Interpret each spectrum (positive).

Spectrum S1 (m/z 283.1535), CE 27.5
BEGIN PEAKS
	(55.0550,14) <C4H7+>
	(57.0342,11) <C3H5O+>
	(67.0549,17) <C5H7+>
	(69.0706,11) <C5H9+>
	(79.0548,25) <C6H7+>
	(81.0704,22) <C6H9+>
	(83.0862,11) <C6H11+>
	(93.0704,36) <C7H9+>
	(95.0860,36) <C7H11+>
	(107.0860,23) <C8H11+>
	(119.0858,12) <C9H11+>
	(121.1015,16) <C9H13+>
	(135.1168,44) <C10H15+>
	(145.1012,25) <C11H13+>
	(163.1117,50) <C11H15O+>
	(181.1222,14) <C11H17O2+>
	(227.1275,100) <C12H19O4+ (loss of C3H4O)>
	(283.1536,39) <precursor>
END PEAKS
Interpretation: C15H23O5+; most likely C15H22O5 as [M+H]+. No structure assigned. Confidence 0.81.

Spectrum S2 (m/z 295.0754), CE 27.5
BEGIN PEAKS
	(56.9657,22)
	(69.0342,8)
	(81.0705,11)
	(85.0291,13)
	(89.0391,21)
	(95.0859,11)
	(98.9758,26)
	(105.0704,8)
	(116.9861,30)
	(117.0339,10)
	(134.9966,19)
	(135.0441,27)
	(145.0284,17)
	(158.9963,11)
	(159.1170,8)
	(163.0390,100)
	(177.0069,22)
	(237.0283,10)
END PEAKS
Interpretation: Fragments with one fitting formula: 159.1170 C12H15+, 105.0704 C8H9+, 95.0859 C7H11+, 89.0391 C7H5+, 81.0705 C6H9+.

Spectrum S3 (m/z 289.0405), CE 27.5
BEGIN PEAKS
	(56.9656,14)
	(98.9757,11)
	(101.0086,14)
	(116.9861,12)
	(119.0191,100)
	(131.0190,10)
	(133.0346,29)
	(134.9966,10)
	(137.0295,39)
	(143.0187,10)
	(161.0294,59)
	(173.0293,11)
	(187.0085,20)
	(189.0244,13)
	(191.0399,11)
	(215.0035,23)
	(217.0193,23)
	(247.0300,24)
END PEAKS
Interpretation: Losses from the precursor: C2H2O to 247.0300.

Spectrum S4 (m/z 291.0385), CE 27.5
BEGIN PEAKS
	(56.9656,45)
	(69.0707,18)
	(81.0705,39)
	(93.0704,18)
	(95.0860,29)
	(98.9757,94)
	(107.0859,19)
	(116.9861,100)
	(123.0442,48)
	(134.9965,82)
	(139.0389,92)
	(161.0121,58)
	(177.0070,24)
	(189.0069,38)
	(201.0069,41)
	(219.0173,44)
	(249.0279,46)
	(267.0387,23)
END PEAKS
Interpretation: Reads as calcium adduct ion (CaC9H15O8+). Confidence 0.57.

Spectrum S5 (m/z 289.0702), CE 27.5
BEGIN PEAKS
	(67.0185,2)
	(68.9977,3)
	(89.0391,5) <C7H5+>
	(107.0495,3)
	(111.0080,4) <C5H3O3+>
	(111.0442,4) <C6H7O2+>
	(117.0337,8) <C8H5O+>
	(123.0441,7) <C7H7O2+>
	(135.0440,21) <C8H7O2+>
	(139.0388,5) <C7H7O3+>
	(145.0282,11) <C9H5O2+>
	(153.0181,100) <C7H5O4+>
	(163.0389,64) <C9H7O3+>
	(164.0706,3)
	(171.0286,5) <C7H7O5+>
	(179.0338,5) <C9H7O4+>
	(271.0595,3)
	(289.0703,83) <precursor>
END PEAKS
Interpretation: [M+H]+ of C15H12O6; probably Eriodictyol, O=C1CC(c2ccc(O)c(O)c2)Oc2cc(O)cc(O)c21 or a near isomer. Class: Linear 1,3-diarylpropanoids. Confidence 0.88.
Ranked candidates for C15H12O6 [M+H]+: Eriodictyol, O=C1CC(c2ccc(O)c(O)c2)Oc2cc(O)cc(O)c21 (47%); 2',3,4,4',6'-pentahydroxychalcone, O=C(C=Cc1ccc(O)c(O)c1)c1c(O)cc(O)cc1O (22%); not listed (31%)

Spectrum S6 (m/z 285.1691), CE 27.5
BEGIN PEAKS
	(55.0551,26) <C4H7+>
	(57.0343,43) <C3H5O+>
	(67.0550,33) <C5H7+>
	(79.0548,35) <C6H7+>
	(81.0341,87) <C5H5O+>
	(81.0705,55) <C6H9+>
	(83.0498,26) <C5H7O+>
	(83.0861,40) <C6H11+>
	(85.0290,93) <C4H5O2+>
	(91.0547,41) <C7H7+>
	(93.0704,28) <C7H9+>
	(95.0496,40) <C6H7O+>
	(105.0702,37) <C8H9+>
	(119.0858,28) <C9H11+>
	(193.1223,100) <C12H17O2+ (loss of C3H8O3)>
	(211.1327,92) <C12H19O3+ (loss of C3H6O2)>
	(253.0859,37)
	(285.1693,95) <precursor>
END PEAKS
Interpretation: C15H25O5+; most likely C15H24O5 as [M+H]+. No structure assigned. Class: Fatty Acyls. Confidence 0.73.
Ranked candidates for C15H24O5 [M+H]+: O=C(CCCCCCCc1ccco1)OCC(O)CO (in silico) (11%); CCC=CCC1C(=O)CCC1CC(=O)OCC(O)CO (10%); not listed (79%)

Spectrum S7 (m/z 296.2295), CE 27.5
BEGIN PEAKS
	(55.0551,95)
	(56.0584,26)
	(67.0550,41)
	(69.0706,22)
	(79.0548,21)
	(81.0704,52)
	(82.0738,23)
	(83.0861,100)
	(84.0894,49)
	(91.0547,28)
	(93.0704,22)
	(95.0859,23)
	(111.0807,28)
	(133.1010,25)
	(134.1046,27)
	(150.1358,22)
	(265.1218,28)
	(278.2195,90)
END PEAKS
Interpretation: Losses from the precursor: H2O to 278.2195. Fragments with one fitting formula: 95.0859 C7H11+, 93.0704 C7H9+, 91.0547 C7H7+, 83.0861 C6H11+, 81.0704 C6H9+. Commonly read as 91.0547 (benzyl or tropylium), though other structures fit.

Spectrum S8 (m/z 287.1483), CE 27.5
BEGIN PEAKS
	(68.9978,4) <C3HO2+>
	(79.0548,9) <C6H7+>
	(103.0544,7) <C8H7+>
	(105.0699,7) <C8H9+>
	(107.0493,51) <C7H7O+>
	(121.0283,11) <C7H5O2+>
	(123.0443,4)
	(135.0803,16) <C9H11O+>
	(153.0180,17) <C7H5O4+>
	(163.0751,36)
	(165.0179,7)
	(167.0701,100) <C9H11O3+>
	(195.1012,30) <C11H15O3+ (loss of C3H8O3)>
	(211.0961,6) <C11H15O4+ (loss of C3H8O2)>
	(213.0548,6)
	(213.1118,38) <C11H17O4+ (loss of C3H6O2)>
	(227.1064,5)
	(255.1009,4)
END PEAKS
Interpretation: [M+H]+ of C14H22O6; a weak lead is COc1cc(CCCO)cc(OC)c1OC(CO)CO or something close to it. Confidence 0.51.
Ranked candidates for C14H22O6 [M+H]+: COc1cc(CCCO)cc(OC)c1OC(CO)CO (37%); not listed (63%)

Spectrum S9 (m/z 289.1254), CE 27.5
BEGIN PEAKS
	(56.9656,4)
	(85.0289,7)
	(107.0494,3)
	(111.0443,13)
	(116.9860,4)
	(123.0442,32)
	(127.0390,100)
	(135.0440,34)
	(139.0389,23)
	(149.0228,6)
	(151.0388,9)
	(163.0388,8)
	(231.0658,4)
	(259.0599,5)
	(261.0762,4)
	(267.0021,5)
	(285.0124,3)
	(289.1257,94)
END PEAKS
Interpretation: Fragments with one fitting formula: 123.0442 C7H7O2+, 111.0443 C6H7O2+, 85.0289 C4H5O2+. Ranked ion formulas (unconfirmed): C11H22NaO7+ 0.26.

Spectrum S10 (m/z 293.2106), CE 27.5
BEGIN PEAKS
	(55.0551,24) <C4H7+>
	(67.0550,24) <C5H7+>
	(69.0706,15) <C5H9+>
	(79.0548,44) <C6H7+>
	(81.0705,34) <C6H9+>
	(91.0547,28) <C7H7+>
	(93.0704,29) <C7H9+>
	(95.0860,20) <C7H11+>
	(97.0652,15) <C6H9O+>
	(97.1017,16) <C7H13+>
	(105.0702,38) <C8H9+>
	(107.0858,83) <C8H11+>
	(119.0856,24) <C9H11+>
	(133.1009,22) <C10H13+>
	(145.1009,14) <C11H13+>
	(149.0959,16) <C10H13O+>
	(275.2003,100) <C18H27O2+ (loss of H2O)>
	(293.2093,26) <precursor>
END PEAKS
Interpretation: Likely the lipid FA 18:4;O (C18H28O3, [M+H]+). Confidence 0.81.

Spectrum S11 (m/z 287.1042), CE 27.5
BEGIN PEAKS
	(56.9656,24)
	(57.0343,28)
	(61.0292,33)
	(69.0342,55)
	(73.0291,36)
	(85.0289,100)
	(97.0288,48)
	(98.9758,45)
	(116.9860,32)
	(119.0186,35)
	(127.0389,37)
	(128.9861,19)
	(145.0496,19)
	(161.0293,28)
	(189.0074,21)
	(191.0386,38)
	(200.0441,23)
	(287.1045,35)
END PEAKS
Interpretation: Fragments with one fitting formula: 145.0496 C6H9O4+, 127.0389 C6H7O3+, 97.0288 C5H5O2+, 85.0289 C4H5O2+.

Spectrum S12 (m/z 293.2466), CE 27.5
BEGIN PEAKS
	(55.0550,9) <C4H7+>
	(67.0550,87) <C5H7+>
	(69.0706,10) <C5H9+>
	(79.0548,14) <C6H7+>
	(81.0705,100) <C6H9+>
	(83.0860,6) <C6H11+>
	(93.0703,11) <C7H9+>
	(95.0859,76) <C7H11+>
	(107.0858,10) <C8H11+>
	(109.1014,42) <C8H13+>
	(121.1013,9) <C9H13+>
	(123.1169,29) <C9H15+>
	(131.0854,6) <C10H11+>
	(135.1168,6) <C10H15+>
	(137.1324,13) <C10H17+>
	(243.2106,8) <C18H27+ (loss of CH6O2)>
	(261.2213,12) <C18H29O+ (loss of CH4O)>
	(293.2467,37) <precursor>
END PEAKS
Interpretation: Tentatively the lipid FA 18:3 methyl ester (C19H32O2, [M+H]+). Confidence 0.59.

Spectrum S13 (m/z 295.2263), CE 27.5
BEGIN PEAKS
	(55.0550,20) <C4H7+>
	(67.0549,55) <C5H7+>
	(69.0705,17) <C5H9+>
	(71.0862,38) <C5H11+>
	(79.0548,41) <C6H7+>
	(81.0704,43) <C6H9+>
	(91.0547,28) <C7H7+>
	(93.0703,53) <C7H9+>
	(95.0859,34) <C7H11+>
	(99.0808,40) <C6H11O+>
	(105.0702,17) <C8H9+>
	(107.0858,30) <C8H11+>
	(109.1015,28) <C8H13+>
	(121.1011,30) <C9H13+>
	(135.1168,40) <C10H15+>
	(149.1322,15) <C11H17+>
	(179.1428,100) <C12H19O+>
	(277.2159,68) <C18H29O2+ (loss of H2O)>
END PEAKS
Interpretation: Tentatively the lipid FA 18:3;O (C18H30O3, [M+H]+). Confidence 0.54.

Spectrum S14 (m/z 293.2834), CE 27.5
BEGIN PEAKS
	(55.0550,30) <C4H7+>
	(67.0550,47) <C5H7+>
	(69.0706,38) <C5H9+>
	(79.0548,42) <C6H7+>
	(81.0705,93) <C6H9+>
	(83.0861,25) <C6H11+>
	(91.0547,29) <C7H7+>
	(93.0703,35) <C7H9+>
	(95.0860,62) <C7H11+>
	(97.0652,18) <C6H9O+>
	(97.1015,19) <C7H13+>
	(105.0702,33) <C8H9+>
	(107.0858,54) <C8H11+>
	(109.1014,32) <C8H13+>
	(119.0857,23) <C9H11+>
	(121.1013,20) <C9H13+>
	(133.1011,23) <C10H13+>
	(275.2003,100)
END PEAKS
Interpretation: Ion formula probably C20H37O+. Confidence 0.74.

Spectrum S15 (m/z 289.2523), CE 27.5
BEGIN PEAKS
	(69.0706,21) <C5H9+>
	(81.0705,60) <C6H9+>
	(93.0704,49) <C7H9+>
	(95.0860,39) <C7H11+>
	(105.0702,21) <C8H9+>
	(107.0859,39) <C8H11+>
	(109.1015,39) <C8H13+>
	(111.0443,33)
	(119.0857,24) <C9H11+>
	(121.1013,41) <C9H13+>
	(123.0441,52)
	(135.0440,100)
	(139.0389,52)
	(149.1323,34) <C11H17+>
	(151.0389,21)
	(203.1795,31) <C15H23+ (loss of C5H10O)>
	(271.2415,25) <C20H31+ (loss of H2O)>
	(289.2522,44) <precursor>
END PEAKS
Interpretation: Composition C20H33O+; not identified further. Confidence 1.00.
